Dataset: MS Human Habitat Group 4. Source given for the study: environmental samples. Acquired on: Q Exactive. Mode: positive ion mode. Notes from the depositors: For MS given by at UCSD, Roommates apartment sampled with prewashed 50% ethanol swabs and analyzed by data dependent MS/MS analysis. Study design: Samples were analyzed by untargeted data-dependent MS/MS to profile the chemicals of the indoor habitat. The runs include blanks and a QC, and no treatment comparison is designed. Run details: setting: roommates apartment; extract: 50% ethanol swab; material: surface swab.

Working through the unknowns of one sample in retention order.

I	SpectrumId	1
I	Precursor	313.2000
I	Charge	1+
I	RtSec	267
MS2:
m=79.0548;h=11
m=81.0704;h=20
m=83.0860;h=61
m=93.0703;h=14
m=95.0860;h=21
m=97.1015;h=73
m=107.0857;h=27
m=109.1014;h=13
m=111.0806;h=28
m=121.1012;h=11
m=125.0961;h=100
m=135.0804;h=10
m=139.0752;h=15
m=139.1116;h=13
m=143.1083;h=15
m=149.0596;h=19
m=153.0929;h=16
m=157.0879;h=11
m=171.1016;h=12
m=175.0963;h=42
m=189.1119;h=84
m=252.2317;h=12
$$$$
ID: Best ion formula, uncertain: C17H29O5+. Estimated probability 0.89.
Assigned peaks: 79.0548 C6H7+; 81.0704 C6H9+; 83.0860 C6H11+; 93.0703 C7H9+; 95.0860 C7H11+; 97.1015 C7H13+; 107.0857 C8H11+; 109.1014 C8H13+; 111.0806 C7H11O+; 121.1012 C9H13+ (C8H16O5 lost); 135.0804 C9H11O+ (C8H18O4 lost); 139.0752 C8H11O2+ (C9H18O3 lost); 139.1116 C9H15O+ (C8H14O4 lost); 149.0596 C9H9O2+ (C8H20O3 lost); 171.1016 C9H15O3+ (C8H14O2 lost); 175.0963 C8H15O4+ (C9H14O lost); 189.1119 C9H17O4+ (C8H12O lost)

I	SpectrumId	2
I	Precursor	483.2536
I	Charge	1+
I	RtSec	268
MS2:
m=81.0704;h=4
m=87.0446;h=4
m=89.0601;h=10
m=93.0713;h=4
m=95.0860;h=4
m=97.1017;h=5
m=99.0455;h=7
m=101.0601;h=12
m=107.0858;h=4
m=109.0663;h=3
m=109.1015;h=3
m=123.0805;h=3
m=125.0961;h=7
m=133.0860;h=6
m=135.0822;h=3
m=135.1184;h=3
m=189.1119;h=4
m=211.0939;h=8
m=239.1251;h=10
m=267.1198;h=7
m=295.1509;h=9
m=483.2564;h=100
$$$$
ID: Best ion formula, uncertain: C23H40NaO9+.
Assigned peaks: 81.0704 C6H9+; 87.0446 C4H7O2+; 89.0601 C4H9O2+; 95.0860 C7H11+; 97.1017 C7H13+; 101.0601 C5H9O2+; 107.0858 C8H11+; 109.1015 C8H13+; 123.0805 C8H11O+; 189.1119 C9H17O4+; 211.0939 C9H16NaO4+; 239.1251 C11H20NaO4+; 267.1198 C12H20NaO5+; 295.1509 C14H24NaO5+ (C9H16O4 lost); 483.2564 C23H40NaO9+ (precursor)

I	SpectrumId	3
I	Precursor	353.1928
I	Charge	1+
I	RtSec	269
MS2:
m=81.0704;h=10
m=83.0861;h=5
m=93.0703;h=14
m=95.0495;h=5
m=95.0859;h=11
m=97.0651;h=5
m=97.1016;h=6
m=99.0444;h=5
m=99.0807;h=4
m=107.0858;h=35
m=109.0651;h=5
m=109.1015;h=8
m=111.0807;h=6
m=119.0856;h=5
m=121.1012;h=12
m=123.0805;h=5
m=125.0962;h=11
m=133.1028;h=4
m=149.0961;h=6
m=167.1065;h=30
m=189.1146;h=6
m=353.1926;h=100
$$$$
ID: Best ion formula, uncertain: C17H30NaO6+. This ion alone may not settle the call. Estimated probability 0.70.
Assigned peaks: 81.0704 C6H9+; 83.0861 C6H11+; 93.0703 C7H9+; 95.0495 C6H7O+; 95.0859 C7H11+; 97.0651 C6H9O+; 97.1016 C7H13+; 99.0444 C5H7O2+; 99.0807 C6H11O+; 107.0858 C8H11+; 109.0651 C7H9O+; 109.1015 C8H13+; 111.0807 C7H11O+; 119.0856 C9H11+; 121.1012 C9H13+; 123.0805 C8H11O+; 149.0961 C10H13O+; 167.1065 C10H15O2+ (C7H15NaO4 lost); 353.1926 C17H30NaO6+ (precursor)

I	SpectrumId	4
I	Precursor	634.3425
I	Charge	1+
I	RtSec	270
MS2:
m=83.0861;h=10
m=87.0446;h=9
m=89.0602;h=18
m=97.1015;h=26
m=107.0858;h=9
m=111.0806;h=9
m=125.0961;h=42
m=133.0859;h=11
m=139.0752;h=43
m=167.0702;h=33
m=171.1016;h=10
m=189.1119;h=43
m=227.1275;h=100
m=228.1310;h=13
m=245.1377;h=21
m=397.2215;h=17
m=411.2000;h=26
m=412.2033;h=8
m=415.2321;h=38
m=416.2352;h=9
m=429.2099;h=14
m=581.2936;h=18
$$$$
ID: Best ion formula, uncertain: C30H52NO13+. Estimated probability 0.69.
Assigned peaks: 83.0861 C6H11+; 87.0446 C4H7O2+; 89.0602 C4H9O2+; 97.1015 C7H13+; 107.0858 C8H11+; 111.0806 C7H11O+; 139.0752 C8H11O2+; 167.0702 C9H11O3+; 171.1016 C9H15O3+; 189.1119 C9H17O4+; 227.1275 C12H19O4+; 245.1377 C12H21O5+; 397.2215 C21H33O7+; 415.2321 C21H35O8+

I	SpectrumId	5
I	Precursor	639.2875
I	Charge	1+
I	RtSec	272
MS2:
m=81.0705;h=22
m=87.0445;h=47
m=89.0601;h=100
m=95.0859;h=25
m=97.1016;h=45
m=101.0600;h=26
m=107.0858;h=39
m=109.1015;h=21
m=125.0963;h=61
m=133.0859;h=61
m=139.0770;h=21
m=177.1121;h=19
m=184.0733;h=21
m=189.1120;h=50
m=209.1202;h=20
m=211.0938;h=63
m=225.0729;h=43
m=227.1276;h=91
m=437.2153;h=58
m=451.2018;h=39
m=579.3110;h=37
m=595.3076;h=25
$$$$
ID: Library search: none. No formula scored well. Small ions: 109.1015 C8H13+, 107.0858 C8H11+, 101.0600 C5H9O2+, 97.1016 C7H13+, 95.0859 C7H11+, 89.0601 C4H9O2+, 87.0445 C4H7O2+, 81.0705 C6H9+. Possible markers: 89.0601 (polyethylene glycol unit).

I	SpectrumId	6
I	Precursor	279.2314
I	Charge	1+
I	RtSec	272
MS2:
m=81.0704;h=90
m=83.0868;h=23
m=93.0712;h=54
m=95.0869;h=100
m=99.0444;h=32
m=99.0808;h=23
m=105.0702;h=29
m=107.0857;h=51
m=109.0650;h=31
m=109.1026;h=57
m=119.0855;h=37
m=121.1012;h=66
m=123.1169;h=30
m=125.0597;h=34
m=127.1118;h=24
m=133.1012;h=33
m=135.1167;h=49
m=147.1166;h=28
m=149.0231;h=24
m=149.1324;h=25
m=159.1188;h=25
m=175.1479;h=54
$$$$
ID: The ion is C18H31O2+. This scan alone may not settle the call. Estimated probability 0.98.
Assigned peaks: 81.0704 C6H9+ (C12H22O2 lost); 99.0444 C5H7O2+ (C13H24 lost); 99.0808 C6H11O+ (C12H20O lost); 105.0702 C8H9+ (C10H22O2 lost); 107.0857 C8H11+ (C10H20O2 lost); 109.0650 C7H9O+ (C11H22O lost); 119.0855 C9H11+ (C9H20O2 lost); 121.1012 C9H13+ (C9H18O2 lost); 123.1169 C9H15+ (C9H16O2 lost); 125.0597 C7H9O2+ (C11H22 lost); 127.1118 C8H15O+ (C10H16O lost); 135.1167 C10H15+ (C8H16O2 lost); 147.1166 C11H15+ (C7H16O2 lost); 149.1324 C11H17+ (C7H14O2 lost); 175.1479 C13H19+ (C5H12O2 lost)

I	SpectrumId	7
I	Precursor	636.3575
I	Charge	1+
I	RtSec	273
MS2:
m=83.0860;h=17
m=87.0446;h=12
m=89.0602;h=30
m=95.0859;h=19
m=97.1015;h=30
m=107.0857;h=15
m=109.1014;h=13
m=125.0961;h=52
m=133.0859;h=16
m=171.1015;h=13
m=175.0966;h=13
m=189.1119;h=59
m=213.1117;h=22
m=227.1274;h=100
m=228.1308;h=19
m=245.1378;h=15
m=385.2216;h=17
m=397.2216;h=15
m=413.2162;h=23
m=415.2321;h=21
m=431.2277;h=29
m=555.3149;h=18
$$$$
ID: Best ion formula, uncertain: C30H54NO13+.
Assigned peaks: 83.0860 C6H11+; 87.0446 C4H7O2+; 89.0602 C4H9O2+; 95.0859 C7H11+; 97.1015 C7H13+; 107.0857 C8H11+; 109.1014 C8H13+; 171.1015 C9H15O3+; 175.0966 C8H15O4+; 189.1119 C9H17O4+; 213.1117 C11H17O4+; 227.1274 C12H19O4+; 245.1378 C12H21O5+; 385.2216 C20H33O7+; 397.2216 C21H33O7+; 413.2162 C21H33O8+; 415.2321 C21H35O8+; 431.2277 C21H35O9+; 555.3149 C29H47O10+ (CH7NO3 lost)

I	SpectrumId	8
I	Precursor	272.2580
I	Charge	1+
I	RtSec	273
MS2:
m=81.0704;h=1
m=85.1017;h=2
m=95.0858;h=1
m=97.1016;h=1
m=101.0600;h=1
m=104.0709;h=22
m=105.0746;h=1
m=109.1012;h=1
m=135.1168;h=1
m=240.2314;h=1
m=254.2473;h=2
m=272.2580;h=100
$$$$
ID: Likely 2-(Dodecyldimethylammonio)acetate, CCCCCCCCCCCC[N+](C)(C)CC(=O)[O-] or a close isomer (C16H33NO2, [M+H]+). Likely class: Carboxylic acids and derivatives. Estimated probability 0.77.
Assigned peaks: 85.1017 C6H13+ (C10H21NO2 lost); 104.0709 C4H10NO2+ (C12H24 lost); 240.2314 C15H30NO+ (CH4O lost); 254.2473 C16H32NO+ (H2O lost); 272.2580 C16H34NO2+ (precursor)
Candidates for C16H33NO2 [M+H]+, with the chance of each: 2-(Dodecyldimethylammonio)acetate, CCCCCCCCCCCC[N+](C)(C)CC(=O)[O-]: 77%; other: 23%

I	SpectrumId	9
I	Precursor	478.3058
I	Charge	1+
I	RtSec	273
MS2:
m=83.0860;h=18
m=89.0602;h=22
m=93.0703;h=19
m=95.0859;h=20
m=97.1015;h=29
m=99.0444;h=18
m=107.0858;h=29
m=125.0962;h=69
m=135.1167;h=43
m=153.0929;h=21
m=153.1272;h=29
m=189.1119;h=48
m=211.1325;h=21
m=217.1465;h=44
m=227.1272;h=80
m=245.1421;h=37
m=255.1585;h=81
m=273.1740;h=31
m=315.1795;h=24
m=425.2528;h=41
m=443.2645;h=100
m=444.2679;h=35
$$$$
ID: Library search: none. No formula scored well. Small ions: 135.1167 C10H15+, 107.0858 C8H11+, 99.0444 C5H7O2+, 97.1015 C7H13+, 95.0859 C7H11+, 93.0703 C7H9+, 89.0602 C4H9O2+, 83.0860 C6H11+. Possible markers: 89.0602 (polyethylene glycol unit).

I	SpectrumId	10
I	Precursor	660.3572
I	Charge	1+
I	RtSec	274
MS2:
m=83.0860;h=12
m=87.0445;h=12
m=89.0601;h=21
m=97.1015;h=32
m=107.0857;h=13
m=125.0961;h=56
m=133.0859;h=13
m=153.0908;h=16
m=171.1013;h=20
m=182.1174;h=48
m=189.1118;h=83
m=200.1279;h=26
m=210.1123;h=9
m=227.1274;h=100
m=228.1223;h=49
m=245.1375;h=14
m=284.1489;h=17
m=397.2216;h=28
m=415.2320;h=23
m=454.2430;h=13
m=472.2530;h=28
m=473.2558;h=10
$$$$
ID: Ion C32H54NO13+, likely [M+H]+ of C32H53NO13; structure open. Estimated probability 0.80.
Assigned peaks: 83.0860 C6H11+; 87.0445 C4H7O2+; 89.0601 C4H9O2+; 97.1015 C7H13+; 107.0857 C8H11+; 153.0908 C9H13O2+; 171.1013 C9H15O3+; 182.1174 C10H16NO2+; 189.1118 C9H17O4+; 200.1279 C10H18NO3+; 210.1123 C11H16NO3+; 227.1274 C12H19O4+; 228.1223 C11H18NO4+; 284.1489 C14H22NO5+; 397.2216 C21H33O7+; 415.2320 C21H35O8+; 454.2430 C23H36NO8+; 472.2530 C23H38NO9+ (C9H16O4 lost)

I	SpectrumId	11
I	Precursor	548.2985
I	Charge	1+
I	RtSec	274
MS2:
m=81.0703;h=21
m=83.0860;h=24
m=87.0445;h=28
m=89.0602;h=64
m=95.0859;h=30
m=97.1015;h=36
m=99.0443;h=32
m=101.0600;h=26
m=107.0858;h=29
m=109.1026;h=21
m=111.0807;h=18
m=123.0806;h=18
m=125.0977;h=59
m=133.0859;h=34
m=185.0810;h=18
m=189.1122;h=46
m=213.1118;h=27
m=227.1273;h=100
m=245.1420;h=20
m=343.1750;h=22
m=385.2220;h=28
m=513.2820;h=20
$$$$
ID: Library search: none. No formula scored well. Small ions: 123.0806 C8H11O+, 111.0807 C7H11O+, 107.0858 C8H11+, 101.0600 C5H9O2+, 99.0443 C5H7O2+, 97.1015 C7H13+, 95.0859 C7H11+, 89.0602 C4H9O2+, 87.0445 C4H7O2+, 83.0860 C6H11+, 81.0703 C6H9+. Possible markers: 89.0602 (polyethylene glycol unit).

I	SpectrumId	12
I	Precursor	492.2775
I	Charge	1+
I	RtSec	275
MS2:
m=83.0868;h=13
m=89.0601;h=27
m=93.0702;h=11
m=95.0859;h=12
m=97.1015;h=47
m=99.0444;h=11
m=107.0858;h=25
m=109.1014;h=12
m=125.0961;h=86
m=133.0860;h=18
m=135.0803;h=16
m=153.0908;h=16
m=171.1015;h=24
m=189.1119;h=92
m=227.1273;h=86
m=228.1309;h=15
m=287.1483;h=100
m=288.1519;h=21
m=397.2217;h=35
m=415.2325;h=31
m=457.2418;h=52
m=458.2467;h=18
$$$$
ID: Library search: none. No formula scored well. Precursor loses H2O + NH3 to 457.2418. Small ions: 109.1014 C8H13+, 107.0858 C8H11+, 99.0444 C5H7O2+, 97.1015 C7H13+, 95.0859 C7H11+, 93.0702 C7H9+, 89.0601 C4H9O2+. Possible markers: 89.0601 (polyethylene glycol unit).

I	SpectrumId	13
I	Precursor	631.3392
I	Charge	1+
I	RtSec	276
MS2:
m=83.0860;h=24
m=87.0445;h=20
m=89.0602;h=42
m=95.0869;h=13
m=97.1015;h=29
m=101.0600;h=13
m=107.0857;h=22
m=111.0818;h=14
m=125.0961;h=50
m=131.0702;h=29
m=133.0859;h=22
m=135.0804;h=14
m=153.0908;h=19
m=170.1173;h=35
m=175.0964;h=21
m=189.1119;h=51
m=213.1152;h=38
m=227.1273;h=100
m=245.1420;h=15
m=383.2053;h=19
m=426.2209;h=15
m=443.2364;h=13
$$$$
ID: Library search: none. No formula scored well. Small ions: 135.0804 C9H11O+, 131.0702 C6H11O3+, 107.0857 C8H11+, 101.0600 C5H9O2+, 97.1015 C7H13+, 89.0602 C4H9O2+, 87.0445 C4H7O2+, 83.0860 C6H11+. Possible markers: 89.0602 (polyethylene glycol unit).

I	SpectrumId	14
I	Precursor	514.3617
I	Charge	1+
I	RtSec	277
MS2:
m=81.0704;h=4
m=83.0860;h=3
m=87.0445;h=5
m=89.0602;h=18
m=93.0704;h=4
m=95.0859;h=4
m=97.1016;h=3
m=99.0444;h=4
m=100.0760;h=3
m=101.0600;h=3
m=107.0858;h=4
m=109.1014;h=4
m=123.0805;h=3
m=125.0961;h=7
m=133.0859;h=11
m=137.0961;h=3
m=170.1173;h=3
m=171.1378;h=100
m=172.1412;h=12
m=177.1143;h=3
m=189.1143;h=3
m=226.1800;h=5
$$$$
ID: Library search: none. No formula scored well. Small ions: 89.0602 C4H9O2+, 87.0445 C4H7O2+. Possible markers: 89.0602 (polyethylene glycol unit).

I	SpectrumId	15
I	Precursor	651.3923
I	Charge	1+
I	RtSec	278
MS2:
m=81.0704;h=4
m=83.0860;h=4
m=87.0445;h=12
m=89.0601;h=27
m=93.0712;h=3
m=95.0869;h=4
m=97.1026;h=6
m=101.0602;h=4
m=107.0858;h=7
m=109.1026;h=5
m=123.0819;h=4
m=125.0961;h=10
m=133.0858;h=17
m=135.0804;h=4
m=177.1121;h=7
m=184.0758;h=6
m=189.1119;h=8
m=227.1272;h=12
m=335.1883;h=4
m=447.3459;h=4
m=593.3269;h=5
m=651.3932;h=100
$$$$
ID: [M+Na]+ of C30H60O13; best candidate, uncertain: CCCCCCCC(=O)OCCOCCOCCOCCOCCOCCOCCOCCOCCOCCOCCO. Likely class: Fatty Acyls. This ion alone may not settle the call. Estimated probability 0.67.
Assigned peaks: 81.0704 C6H9+; 83.0860 C6H11+; 87.0445 C4H7O2+; 89.0601 C4H9O2+; 101.0602 C5H9O2+; 107.0858 C8H11+; 135.0804 C9H11O+; 177.1121 C8H17O4+; 189.1119 C9H17O4+; 227.1272 C12H19O4+; 447.3459 C28H47O4+; 651.3932 C30H60NaO13+ (precursor)

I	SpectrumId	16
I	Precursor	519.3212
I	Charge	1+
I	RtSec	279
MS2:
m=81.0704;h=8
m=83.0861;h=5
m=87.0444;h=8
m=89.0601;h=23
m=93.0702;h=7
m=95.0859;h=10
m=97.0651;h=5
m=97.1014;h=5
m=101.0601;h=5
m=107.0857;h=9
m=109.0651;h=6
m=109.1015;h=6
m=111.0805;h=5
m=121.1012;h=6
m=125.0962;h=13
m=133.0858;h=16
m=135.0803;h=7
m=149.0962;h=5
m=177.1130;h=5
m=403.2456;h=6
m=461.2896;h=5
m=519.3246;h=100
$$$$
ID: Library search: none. No formula scored well. Small ions: 149.0962 C10H13O+, 121.1012 C9H13+, 111.0805 C7H11O+, 109.1015 C8H13+, 109.0651 C7H9O+, 107.0857 C8H11+, 101.0601 C5H9O2+, 97.1014 C7H13+, 97.0651 C6H9O+, 95.0859 C7H11+, 93.0702 C7H9+, 89.0601 C4H9O2+, 87.0444 C4H7O2+, 83.0861 C6H11+, 81.0704 C6H9+. Possible markers: 89.0601 (polyethylene glycol unit).

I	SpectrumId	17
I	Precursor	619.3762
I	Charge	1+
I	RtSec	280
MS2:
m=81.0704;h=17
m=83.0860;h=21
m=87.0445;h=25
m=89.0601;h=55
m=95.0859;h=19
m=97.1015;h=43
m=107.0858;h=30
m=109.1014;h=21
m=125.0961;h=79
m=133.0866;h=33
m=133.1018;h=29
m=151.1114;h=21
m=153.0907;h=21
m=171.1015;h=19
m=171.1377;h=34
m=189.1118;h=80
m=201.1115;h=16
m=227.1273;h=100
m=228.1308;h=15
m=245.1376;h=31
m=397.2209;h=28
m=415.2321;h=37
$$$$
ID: Best ion formula, uncertain: C30H55N2O11+. This ion alone may not settle the call. Estimated probability 0.54.
Assigned peaks: 81.0704 C6H9+; 83.0860 C6H11+; 87.0445 C4H7O2+; 89.0601 C4H9O2+; 95.0859 C7H11+; 97.1015 C7H13+; 107.0858 C8H11+; 109.1014 C8H13+; 151.1114 C10H15O+; 153.0907 C9H13O2+; 171.1015 C9H15O3+; 171.1377 C10H19O2+; 189.1118 C9H17O4+; 201.1115 C10H17O4+; 227.1273 C12H19O4+; 245.1376 C12H21O5+; 397.2209 C21H33O7+; 415.2321 C21H35O8+

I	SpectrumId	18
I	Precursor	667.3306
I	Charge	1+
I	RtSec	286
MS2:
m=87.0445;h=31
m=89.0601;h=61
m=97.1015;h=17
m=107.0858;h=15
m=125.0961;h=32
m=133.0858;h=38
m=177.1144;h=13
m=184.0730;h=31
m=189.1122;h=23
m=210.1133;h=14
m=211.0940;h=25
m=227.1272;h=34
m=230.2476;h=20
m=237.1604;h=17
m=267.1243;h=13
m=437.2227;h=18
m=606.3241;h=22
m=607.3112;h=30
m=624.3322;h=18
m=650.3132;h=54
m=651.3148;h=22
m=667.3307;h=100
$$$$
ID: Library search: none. No formula scored well. Precursor loses C2H4O2 to 607.3112. Small ions: 107.0858 C8H11+, 97.1015 C7H13+, 89.0601 C4H9O2+, 87.0445 C4H7O2+. Possible markers: 89.0601 (polyethylene glycol unit).

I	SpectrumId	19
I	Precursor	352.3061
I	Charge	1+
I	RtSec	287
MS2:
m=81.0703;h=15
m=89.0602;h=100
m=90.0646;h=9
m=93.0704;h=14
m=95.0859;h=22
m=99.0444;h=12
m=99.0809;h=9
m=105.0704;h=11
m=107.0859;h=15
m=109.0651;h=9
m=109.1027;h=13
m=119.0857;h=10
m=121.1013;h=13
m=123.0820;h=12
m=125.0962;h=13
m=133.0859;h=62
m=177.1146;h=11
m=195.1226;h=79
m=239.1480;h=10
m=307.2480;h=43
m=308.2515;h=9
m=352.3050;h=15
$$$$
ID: Best ion formula, uncertain: C18H42NO5+. Estimated probability 0.51.
Assigned peaks: 81.0703 C6H9+; 93.0704 C7H9+; 95.0859 C7H11+; 99.0444 C5H7O2+; 99.0809 C6H11O+; 105.0704 C8H9+; 107.0859 C8H11+; 109.0651 C7H9O+; 119.0857 C9H11+; 121.1013 C9H13+; 195.1226 C8H19O5+ (C10H23N lost); 307.2480 C16H35O5+ (C2H7N lost); 352.3050 C18H42NO5+ (precursor)
Candidates for C18H38O5 [M+NH4]+, with the chance of each: 2-[2-[2-(2-decoxyethoxy)ethoxy]ethoxy]ethanol, CCCCCCCCCCOCCOCCOCCOCCO: 18%; other: 82%

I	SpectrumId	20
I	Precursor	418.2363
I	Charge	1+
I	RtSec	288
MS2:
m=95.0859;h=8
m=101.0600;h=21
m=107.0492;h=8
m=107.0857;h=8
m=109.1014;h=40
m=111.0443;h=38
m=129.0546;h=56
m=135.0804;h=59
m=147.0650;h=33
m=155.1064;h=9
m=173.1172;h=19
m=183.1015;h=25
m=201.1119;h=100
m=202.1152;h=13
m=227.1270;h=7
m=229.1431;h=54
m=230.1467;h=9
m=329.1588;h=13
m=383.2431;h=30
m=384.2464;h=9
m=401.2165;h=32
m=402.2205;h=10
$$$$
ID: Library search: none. Formula candidates: C19H36N3O5S+ (81% of fragment height). Small ions: 135.0804 C9H11O+, 129.0546 C6H9O3+, 111.0443 C6H7O2+, 109.1014 C8H13+, 107.0857 C8H11+, 107.0492 C7H7O+, 101.0600 C5H9O2+, 95.0859 C7H11+.

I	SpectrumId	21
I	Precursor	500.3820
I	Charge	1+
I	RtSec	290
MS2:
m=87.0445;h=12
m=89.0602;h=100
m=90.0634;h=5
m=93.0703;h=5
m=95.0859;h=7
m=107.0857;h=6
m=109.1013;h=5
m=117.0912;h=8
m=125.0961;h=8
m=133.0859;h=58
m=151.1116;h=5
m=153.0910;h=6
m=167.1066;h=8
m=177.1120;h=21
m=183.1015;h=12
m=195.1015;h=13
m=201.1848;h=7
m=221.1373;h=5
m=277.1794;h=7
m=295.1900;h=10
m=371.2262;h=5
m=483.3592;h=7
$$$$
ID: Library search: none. No formula scored well. Small ions: 117.0912 C6H13O2+, 109.1013 C8H13+, 107.0857 C8H11+, 95.0859 C7H11+, 93.0703 C7H9+, 89.0602 C4H9O2+, 87.0445 C4H7O2+. Possible markers: 89.0602 (polyethylene glycol unit).

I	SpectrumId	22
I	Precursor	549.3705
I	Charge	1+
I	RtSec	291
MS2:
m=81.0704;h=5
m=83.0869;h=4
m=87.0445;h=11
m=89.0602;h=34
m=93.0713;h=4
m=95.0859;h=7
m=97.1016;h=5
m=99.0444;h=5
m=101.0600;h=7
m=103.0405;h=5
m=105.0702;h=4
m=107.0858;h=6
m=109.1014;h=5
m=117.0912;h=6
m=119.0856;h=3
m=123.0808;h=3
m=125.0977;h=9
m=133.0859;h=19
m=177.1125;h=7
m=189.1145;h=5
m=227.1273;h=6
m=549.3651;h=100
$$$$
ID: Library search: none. No formula scored well. Small ions: 123.0808 C8H11O+, 119.0856 C9H11+, 117.0912 C6H13O2+, 109.1014 C8H13+, 107.0858 C8H11+, 105.0702 C8H9+, 101.0600 C5H9O2+, 99.0444 C5H7O2+, 97.1016 C7H13+, 95.0859 C7H11+, 89.0602 C4H9O2+, 87.0445 C4H7O2+, 81.0704 C6H9+. Possible markers: 89.0602 (polyethylene glycol unit).
